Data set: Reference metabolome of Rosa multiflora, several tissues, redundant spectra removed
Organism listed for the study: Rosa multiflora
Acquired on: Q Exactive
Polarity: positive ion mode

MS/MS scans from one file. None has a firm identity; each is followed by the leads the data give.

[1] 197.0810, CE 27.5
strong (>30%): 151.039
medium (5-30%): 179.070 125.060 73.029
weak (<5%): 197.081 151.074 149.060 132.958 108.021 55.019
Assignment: Tentatively beta-Hydroxypropiovanillone, COc1cc(C(=O)CCO)ccc1O (C10H12O4, [M+H]+). Class: Organooxygen compounds.
Annotated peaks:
73.029: C3H5O2+
125.060: C7H9O2+
151.039: C8H7O3+
179.070: C10H11O3+
197.081: precursor
Ranked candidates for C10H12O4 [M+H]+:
beta-Hydroxypropiovanillone, COc1cc(C(=O)CCO)ccc1O (62%)
something else (38%)

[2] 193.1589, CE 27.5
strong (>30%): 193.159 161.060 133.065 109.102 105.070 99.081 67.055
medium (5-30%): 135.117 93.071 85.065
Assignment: Ion C13H21O+, likely [M+H]+ of C13H20O; structure open.
Annotated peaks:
67.055: C5H7+
85.065: C5H9O+
93.071: C7H9+
99.081: C6H11O+
105.070: C8H9+
109.102: C8H13+
135.117: C10H15+
193.159: precursor
Ranked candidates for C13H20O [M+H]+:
Ionone, CC(=O)C=CC1C(C)=CCCC1(C)C (13%)
pseudoionone, CC(=O)C=CC=C(C)CCC=C(C)C (13%)
Edulan II, CC1CC=C2C(C)(C)CC=CC2(C)O1 (3%)
something else (71%)

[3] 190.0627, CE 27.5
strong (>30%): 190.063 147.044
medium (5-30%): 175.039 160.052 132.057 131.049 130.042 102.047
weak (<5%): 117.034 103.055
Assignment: Likely calcium adduct ion: CaC5H14N2O3+.

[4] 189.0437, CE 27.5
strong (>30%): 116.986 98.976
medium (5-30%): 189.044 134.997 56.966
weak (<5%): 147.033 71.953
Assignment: Likely calcium adduct ion: CaC6H13O4+.

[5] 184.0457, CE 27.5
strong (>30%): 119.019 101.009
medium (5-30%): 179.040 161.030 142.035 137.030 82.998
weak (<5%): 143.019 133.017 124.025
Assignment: Likely magnesium adduct ion: MgC6H10NO4+.

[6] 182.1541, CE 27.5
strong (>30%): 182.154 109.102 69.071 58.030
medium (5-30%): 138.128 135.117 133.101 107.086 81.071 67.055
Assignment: Ion C11H20NO+, likely [M+H]+ of C11H19NO; structure open.
Annotated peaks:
58.030: C2H4NO+
67.055: C5H7+
69.071: C5H9+
81.071: C6H9+
107.086: C8H11+
109.102: C8H13+
133.101: C10H13+
135.117: C10H15+
138.128: C9H16N+
182.154: precursor

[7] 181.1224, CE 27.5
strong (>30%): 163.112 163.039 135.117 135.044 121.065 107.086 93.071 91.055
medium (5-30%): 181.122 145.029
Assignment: Ion formula C11H17O2+; adduct and structure open.
Annotated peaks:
91.055: C7H7+
93.071: C7H9+
107.086: C8H11+
121.065: C8H9O+
135.117: C10H15+
163.112: C11H15O+
181.122: precursor

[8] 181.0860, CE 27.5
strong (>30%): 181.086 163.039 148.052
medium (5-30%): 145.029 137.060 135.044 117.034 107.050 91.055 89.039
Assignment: Ion formula C10H13O3+; adduct and structure open.
Annotated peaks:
89.039: C7H5+
91.055: C7H7+
107.050: C7H7O+
117.034: C8H5O+
135.044: C8H7O2+
137.060: C8H9O2+
148.052: C9H8O2+•
181.086: precursor

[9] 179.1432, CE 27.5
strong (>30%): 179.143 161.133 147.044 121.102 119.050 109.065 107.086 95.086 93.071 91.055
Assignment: Ion formula C12H19O+; adduct and structure open.
Annotated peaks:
91.055: C7H7+
93.071: C7H9+
95.086: C7H11+
107.086: C8H11+
109.065: C7H9O+
121.102: C9H13+
161.133: C12H17+
179.143: precursor

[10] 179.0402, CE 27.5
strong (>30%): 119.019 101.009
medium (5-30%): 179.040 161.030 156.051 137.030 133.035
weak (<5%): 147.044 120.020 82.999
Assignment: Neutral losses: H2O to 161.030, C2H2O to 137.030, C2H4O2 to 119.019.

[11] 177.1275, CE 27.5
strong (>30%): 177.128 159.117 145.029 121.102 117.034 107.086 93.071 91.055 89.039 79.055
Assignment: Ion formula C12H17O+; adduct and structure open.
Annotated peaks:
79.055: C6H7+
89.039: C7H5+
91.055: C7H7+
93.071: C7H9+
107.086: C8H11+
121.102: C9H13+
159.117: C12H15+
177.128: precursor

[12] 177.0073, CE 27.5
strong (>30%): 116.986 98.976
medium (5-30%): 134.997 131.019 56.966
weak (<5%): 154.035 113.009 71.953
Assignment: Likely calcium adduct ion: CaC4H9O5+.

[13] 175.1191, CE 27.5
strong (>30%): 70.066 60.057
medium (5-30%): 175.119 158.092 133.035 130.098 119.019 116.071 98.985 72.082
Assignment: Likely Arginine, NC(N)=NCCCC(N)C(=O)O (C6H14N4O2, [M+H]+). Class: Carboxylic acids and derivatives.
Annotated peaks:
70.066: C4H8N+
72.082: C4H10N+
116.071: C5H10NO2+
130.098: C5H12N3O+
158.092: C6H12N3O2+
175.119: precursor
Ranked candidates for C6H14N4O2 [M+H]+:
Arginine, NC(N)=NCCCC(N)C(=O)O (84%)
something else (16%)

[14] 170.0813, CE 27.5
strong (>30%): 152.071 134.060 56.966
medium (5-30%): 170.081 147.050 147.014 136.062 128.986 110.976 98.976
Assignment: Tentatively pyridoxine, Cc1ncc(CO)c(CO)c1O (C8H11NO3, [M+H]+).
Annotated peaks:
134.060: C8H8NO+
152.071: C8H10NO2+
170.081: precursor
Ranked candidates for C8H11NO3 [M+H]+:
pyridoxine, Cc1ncc(CO)c(CO)c1O (58%)
something else (42%)

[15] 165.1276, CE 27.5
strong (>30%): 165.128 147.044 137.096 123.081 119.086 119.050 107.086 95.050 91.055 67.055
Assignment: Ion formula C11H17O+; adduct and structure open.
Annotated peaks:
67.055: C5H7+
91.055: C7H7+
95.050: C6H7O+
107.086: C8H11+
119.086: C9H11+
123.081: C8H11O+
137.096: C9H13O+
165.128: precursor
